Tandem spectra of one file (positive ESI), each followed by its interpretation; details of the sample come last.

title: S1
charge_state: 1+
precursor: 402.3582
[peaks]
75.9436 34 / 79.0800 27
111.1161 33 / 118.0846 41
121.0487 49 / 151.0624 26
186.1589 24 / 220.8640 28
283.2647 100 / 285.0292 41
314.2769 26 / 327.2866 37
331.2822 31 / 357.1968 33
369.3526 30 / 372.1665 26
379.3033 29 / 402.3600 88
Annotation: Formula: undetermined. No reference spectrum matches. Observed at 12.4 min.

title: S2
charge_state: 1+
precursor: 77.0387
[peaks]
50.0149 6 / 51.0233 100 "C4H3+"
Annotation: Ion formula probably C6H5+. (p = 0.89). Observed at 15.8 min.

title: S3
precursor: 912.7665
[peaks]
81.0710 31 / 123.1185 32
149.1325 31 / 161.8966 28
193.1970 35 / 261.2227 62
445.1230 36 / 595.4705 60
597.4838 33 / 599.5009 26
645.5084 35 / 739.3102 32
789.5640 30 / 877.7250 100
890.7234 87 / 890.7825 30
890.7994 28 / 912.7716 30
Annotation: Neutral losses: H2O + NH3 to 877.7250. Formula: undetermined. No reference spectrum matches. Observed at 15.6 min.

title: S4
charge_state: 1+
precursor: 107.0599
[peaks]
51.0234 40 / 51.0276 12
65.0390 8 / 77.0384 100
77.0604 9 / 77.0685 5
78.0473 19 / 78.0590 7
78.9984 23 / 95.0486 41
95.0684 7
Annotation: Composition C6H7N2+; not identified further. May be an in-source fragment. Observed at 7.0 min.

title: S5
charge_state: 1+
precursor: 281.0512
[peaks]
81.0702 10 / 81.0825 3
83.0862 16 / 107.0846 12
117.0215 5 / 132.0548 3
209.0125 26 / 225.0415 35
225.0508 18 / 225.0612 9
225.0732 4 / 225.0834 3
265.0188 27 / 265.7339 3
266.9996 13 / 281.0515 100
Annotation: Formula: undetermined. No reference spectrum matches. Observed at 16.1 min.

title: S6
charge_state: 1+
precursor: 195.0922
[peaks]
53.9018 3 / 92.0495 45 "C6H6N+"
92.0684 6 / 92.0752 3
105.0437 3 "C6H5N2+" / 110.0593 7
110.0656 5 / 121.9712 5
136.0516 6 / 152.0793 4
165.0692 5 / 167.0833 5
167.0927 3 / 185.0918 4
195.0905 100 "C13H11N2+ precursor"
Annotation: Ion formula probably C13H11N2+. A better scan would help confirm this. (p = 0.86). Observed at 14.2 min.

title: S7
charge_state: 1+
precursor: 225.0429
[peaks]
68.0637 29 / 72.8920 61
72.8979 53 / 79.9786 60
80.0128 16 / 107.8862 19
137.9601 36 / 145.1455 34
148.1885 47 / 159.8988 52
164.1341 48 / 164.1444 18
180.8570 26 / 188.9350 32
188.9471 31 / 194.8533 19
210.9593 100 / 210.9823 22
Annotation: Formula: undetermined. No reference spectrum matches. Observed at 13.0 min.

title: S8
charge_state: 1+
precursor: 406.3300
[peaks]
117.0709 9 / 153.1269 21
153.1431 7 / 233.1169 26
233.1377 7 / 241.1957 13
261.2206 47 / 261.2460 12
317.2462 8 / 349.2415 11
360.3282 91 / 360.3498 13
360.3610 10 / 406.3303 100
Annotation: Ion formula probably C25H44NO3+. Observed at 16.5 min.

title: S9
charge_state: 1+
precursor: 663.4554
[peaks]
83.0859 6 "C6H11+" / 183.1374 7
197.0823 7 / 293.2483 6
335.2599 3 / 439.1965 5
495.2657 13 "C30H40O4P+" / 512.4062 3
535.2692 4 / 535.2827 4
551.3279 49 "C34H48O4P+" / 551.3563 12
551.3756 5 / 574.4146 4
595.4695 14 / 607.3939 81 "C38H56O4P+"
607.4379 11 / 663.4523 100 "C42H64O4P+ precursor"
Annotation: [M+H]+ of C42H63O4P; probably Tris(2,4-di-tert-butylphenyl)phosphate, CC(C)(C)c1ccc(OP(=O)(Oc2ccc(C(C)(C)C)cc2C(C)(C)C)Oc2ccc(C(C)(C)C)cc2C(C)(C)C)c(C(C)(C)C)c1 or a near isomer. (p = 0.73). Observed at 17.5 min.
Structure candidates for C42H63O4P [M+H]+, most likely first: 0.50 Tris(2,4-di-tert-butylphenyl)phosphate, CC(C)(C)c1ccc(OP(=O)(Oc2ccc(C(C)(C)C)cc2C(C)(C)C)Oc2ccc(C(C)(C)C)cc2C(C)(C)C)c(C(C)(C)C)c1 | 0.06 tris(3,4-ditert-butylphenyl) phosphate, CC(C)(C)c1ccc(OP(=O)(Oc2ccc(C(C)(C)C)c(C(C)(C)C)c2)Oc2ccc(C(C)(C)C)c(C(C)(C)C)c2)cc1C(C)(C)C | 0.05 tris(3,5-ditert-butylphenyl) phosphate, CC(C)(C)c1cc(OP(=O)(Oc2cc(C(C)(C)C)cc(C(C)(C)C)c2)Oc2cc(C(C)(C)C)cc(C(C)(C)C)c2)cc(C(C)(C)C)c1 | 0.05 tris(2,3-ditert-butylphenyl) phosphate, CC(C)(C)c1cccc(OP(=O)(Oc2cccc(C(C)(C)C)c2C(C)(C)C)Oc2cccc(C(C)(C)C)c2C(C)(C)C)c1C(C)(C)C | 0.04 tris(2,5-ditert-butylphenyl) phosphate, CC(C)(C)c1ccc(C(C)(C)C)c(OP(=O)(Oc2cc(C(C)(C)C)ccc2C(C)(C)C)Oc2cc(C(C)(C)C)ccc2C(C)(C)C)c1 | 0.30 none of these

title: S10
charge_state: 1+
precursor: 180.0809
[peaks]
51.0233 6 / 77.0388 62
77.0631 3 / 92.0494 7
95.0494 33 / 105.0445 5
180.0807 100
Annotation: Formula: undetermined. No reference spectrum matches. Observed at 14.0 min.

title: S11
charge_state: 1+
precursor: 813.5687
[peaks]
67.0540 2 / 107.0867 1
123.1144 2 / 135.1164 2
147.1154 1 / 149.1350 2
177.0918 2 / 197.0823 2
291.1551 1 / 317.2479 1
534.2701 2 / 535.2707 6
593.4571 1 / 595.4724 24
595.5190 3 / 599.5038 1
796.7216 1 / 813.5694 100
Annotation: Formula: undetermined. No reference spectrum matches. Observed at 17.6 min.

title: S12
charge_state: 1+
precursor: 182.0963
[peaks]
77.0388 30 "C6H5+" / 104.0487 92 "C7H6N+"
104.0692 10 / 104.0770 10
105.0461 8 / 123.0612 6
142.1892 5 / 147.0097 5
149.8626 10 / 182.0964 100 "C13H12N+ precursor"
Annotation: [M+H]+ of C13H11N; best candidate, uncertain: N,1-diphenylmethanimine, C(=Nc1ccccc1)c1ccccc1. (p = 0.58). Observed at 15.1 min.
Structure candidates for C13H11N [M+H]+, most likely first: 0.58 N,1-diphenylmethanimine, C(=Nc1ccccc1)c1ccccc1 | 0.42 none of these

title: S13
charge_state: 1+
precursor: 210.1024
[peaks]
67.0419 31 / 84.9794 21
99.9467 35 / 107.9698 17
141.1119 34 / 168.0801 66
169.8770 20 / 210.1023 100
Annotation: Ion formula probably C13H12N3+. A better scan would help confirm this. Observed at 7.5 min.

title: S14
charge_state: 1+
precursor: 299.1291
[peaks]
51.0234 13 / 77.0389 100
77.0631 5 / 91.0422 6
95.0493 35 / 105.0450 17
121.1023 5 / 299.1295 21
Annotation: Formula: undetermined. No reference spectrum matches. Observed at 15.8 min.

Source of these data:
Organism or sample type: Bacillus subtilis
Acquired on: 6545 Q-TOF LC/MS
Preparation in this study: Culture extracts analysed by LC-MS/MS on an Agilent 6545 Q-TOF.
Strain: NCIB 3610
Project: Bacillus subtilis 3610 TTC induction preliminary results v1
